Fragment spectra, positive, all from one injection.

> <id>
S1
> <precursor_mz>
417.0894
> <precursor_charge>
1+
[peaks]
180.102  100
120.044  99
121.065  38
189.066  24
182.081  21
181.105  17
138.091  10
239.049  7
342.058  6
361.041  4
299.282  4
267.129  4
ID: Tentative formulas, best first: C23H17N2O4S+ (90% of fragment height); C15H21N4O6S2+ (93% of fragment height). If right, neutral C23H16N2O4S, [M+H]+. If C23H17N2O4S+: fragment formulas: 342.058 C21H12NO2S+, 189.066 C10H9N2O2+, 121.065 C8H9O+, 120.044 C7H6NO+. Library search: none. RT = 0.8 min

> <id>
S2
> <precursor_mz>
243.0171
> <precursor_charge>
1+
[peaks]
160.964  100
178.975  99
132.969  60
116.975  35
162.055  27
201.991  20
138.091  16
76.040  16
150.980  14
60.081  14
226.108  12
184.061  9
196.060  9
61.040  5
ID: Reads as inorganic or metal-containing ion. RT = 0.8 min

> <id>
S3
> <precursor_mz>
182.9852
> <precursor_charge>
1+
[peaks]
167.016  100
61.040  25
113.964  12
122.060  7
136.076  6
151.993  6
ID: Reads as inorganic or metal-containing ion. This scan alone may not settle the call. RT = 0.9 min

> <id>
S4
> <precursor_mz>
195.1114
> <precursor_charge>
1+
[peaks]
120.044  100 (C7H6NO+)
121.028  98 (C7H5O2+)
195.112  93 (C10H15N2O2+ (precursor))
70.065  32 (C4H8N+)
113.963  12
136.039  11 (C7H6NO2+)
98.060  10 (C5H8NO+)
153.065  5 (C7H9N2O2+)
89.060  5
ID: C10H15N2O2+; most likely C10H14N2O2 as [M+H]+. No structure assigned. RT = 0.8 min.
Possible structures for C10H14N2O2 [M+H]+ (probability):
- N-(3-aminopropyl)-4-hydroxybenzamide, NCCCNC(=O)c1ccc(O)cc1: 9%
- 4-amino-N-(3-hydroxypropyl)benzamide, Nc1ccc(C(=O)NCCCO)cc1: 4%
- other: 87%

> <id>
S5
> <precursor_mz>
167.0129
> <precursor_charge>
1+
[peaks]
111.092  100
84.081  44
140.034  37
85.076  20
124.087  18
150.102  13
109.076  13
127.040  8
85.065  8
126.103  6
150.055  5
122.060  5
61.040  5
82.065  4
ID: Formula: undetermined. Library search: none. RT = 0.7 min

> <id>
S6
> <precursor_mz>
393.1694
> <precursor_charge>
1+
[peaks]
85.029  100 (C4H5O2+)
393.169  87 (C16H29N2O7S+ (precursor))
171.065  53 (C8H11O4+)
179.033  23 (C9H7O4+)
61.040  13
290.996  12
309.006  10
334.003  10
182.046  10
196.060  9 (C9H10NO4+)
203.037  9 (C8H11O4S+)
150.054  9 (C8H8NO2+)
316.103  8
246.080  8 (C10H16NO4S+)
ID: C16H29N2O7S+; most likely C16H28N2O7S as [M+H]+. No structure assigned. This scan alone may not settle the call. RT = 0.7 min.
Possible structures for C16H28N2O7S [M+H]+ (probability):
- CC(=O)NC(CSC(C)CC(=O)OC(CC(=O)[O-])C[N+](C)(C)C)C(=O)O (in silico): 11%
- CC(=O)NC(CSCC(C)C(=O)OC(CC(=O)[O-])C[N+](C)(C)C)C(=O)O (in silico): 3%
- other: 86%

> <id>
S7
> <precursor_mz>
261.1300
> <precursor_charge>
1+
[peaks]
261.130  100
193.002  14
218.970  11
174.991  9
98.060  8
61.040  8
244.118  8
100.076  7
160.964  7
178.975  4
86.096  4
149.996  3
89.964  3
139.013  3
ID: Formula: undetermined. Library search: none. RT = 0.9 min

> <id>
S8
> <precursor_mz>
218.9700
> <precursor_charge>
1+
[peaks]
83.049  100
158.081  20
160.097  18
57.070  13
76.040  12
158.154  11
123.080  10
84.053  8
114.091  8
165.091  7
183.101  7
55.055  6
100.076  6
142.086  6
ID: Formula: undetermined. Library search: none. RT = 0.9 min

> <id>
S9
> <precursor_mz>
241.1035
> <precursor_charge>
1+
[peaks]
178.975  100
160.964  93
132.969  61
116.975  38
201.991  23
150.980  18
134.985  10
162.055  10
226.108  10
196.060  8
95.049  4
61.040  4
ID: Ion formula probably C10H18NaO5+. This ion alone may not settle the call. Some main peaks are unassigned, so the spectrum may be mixed. RT = 0.8 min

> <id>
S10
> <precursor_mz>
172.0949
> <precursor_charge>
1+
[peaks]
98.024  100 (C4H4NO2+)
86.096  64 (C5H12N+)
172.096  59 (C8H14NO3+ (precursor))
126.092  45 (C7H12NO+)
61.040  44
116.071  42 (C5H10NO2+)
90.055  40 (C3H8NO2+)
130.086  40 (C6H12NO2+)
72.081  39 (C4H10N+)
98.096  38 (C6H12N+)
89.018  37
154.086  36 (C8H12NO2+)
119.035  35
72.045  31 (C3H6NO+)
ID: C8H14NO3+; most likely C8H13NO3 as [M+H]+. No structure assigned. RT = 0.7 min

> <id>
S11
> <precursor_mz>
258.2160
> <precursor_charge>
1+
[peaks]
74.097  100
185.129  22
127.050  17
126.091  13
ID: Low-mass fragments fit 126.091 C7H12NO+, 74.097 C4H12N+. Formula: undetermined. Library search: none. RT = 0.7 min

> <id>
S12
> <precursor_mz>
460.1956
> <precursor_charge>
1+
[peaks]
313.140  100
180.088  26 (C7H10N5O+)
314.143  25
194.104  22 (C8H12N5O+)
331.151  20 (C15H19N6O3+)
120.044  8 (C7H6NO+)
332.153  8
313.106  7
381.402  6
430.849  6
240.853  5
363.830  5
188.788  4
103.960  4
ID: Likely 5-methyltetrahydrofolic acid, CN1c2c(nc(N)[nH]c2=O)NCC1CNc1ccc(C(=O)NC(CCC(=O)O)C(=O)O)cc1 (C20H25N7O6, [M+H]+). RT = 0.7 min.
Possible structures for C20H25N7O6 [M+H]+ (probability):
- 5-methyltetrahydrofolic acid, CN1c2c(nc(N)[nH]c2=O)NCC1CNc1ccc(C(=O)NC(CCC(=O)O)C(=O)O)cc1: 88%
- other: 12%

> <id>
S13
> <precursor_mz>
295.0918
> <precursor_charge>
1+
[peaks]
154.050  100 (C7H8NO3+)
136.039  58 (C7H6NO2+)
162.055  51 (C9H8NO2+)
110.060  36 (C6H8NO+)
190.050  32 (C10H8NO3+)
130.050  29 (C5H8NO3+)
88.039  21 (C3H6NO2+)
61.040  17
208.061  8 (C10H10NO4+)
158.045  8 (C6H8NO4+)
122.027  8
164.036  6
215.995  6
155.053  6
ID: C13H15N2O6+; most likely C13H14N2O6 as [M+H]+. No structure assigned. RT = 0.8 min

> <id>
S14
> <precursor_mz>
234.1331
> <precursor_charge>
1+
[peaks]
122.027  100
216.123  61 (C10H18NO4+)
137.060  57 (C8H9O2+)
198.113  53 (C10H16NO3+)
164.037  37
62.060  37 (C2H8NO+)
215.996  28
153.091  27 (C9H13O2+)
188.073  26
180.102  26 (C10H14NO2+)
109.065  24 (C7H9O+)
136.039  23 (C7H6NO2+)
181.086  19 (C10H13O3+)
103.021  12
ID: C10H20NO5+; most likely C10H19NO5 as [M+H]+. No structure assigned. RT = 0.8 min

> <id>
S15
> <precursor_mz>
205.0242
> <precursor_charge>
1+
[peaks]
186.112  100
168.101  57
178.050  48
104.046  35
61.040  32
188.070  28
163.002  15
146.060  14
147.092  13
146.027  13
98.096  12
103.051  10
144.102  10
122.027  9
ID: Formula: undetermined. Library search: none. RT = 0.8 min

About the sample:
Organism: Rattus norvegicus
Acquired on: Q Exactive
Preparation in this study: Thermo Q Exactive, C18 reversed-phase UHPLC, positive polarity LC-MS/MS, 5 uL injection.
Material: urine
Method: C18 RP-UHPLC, Q Exactive, positive mode
Keywords: Urine, Plasma, metabolomics
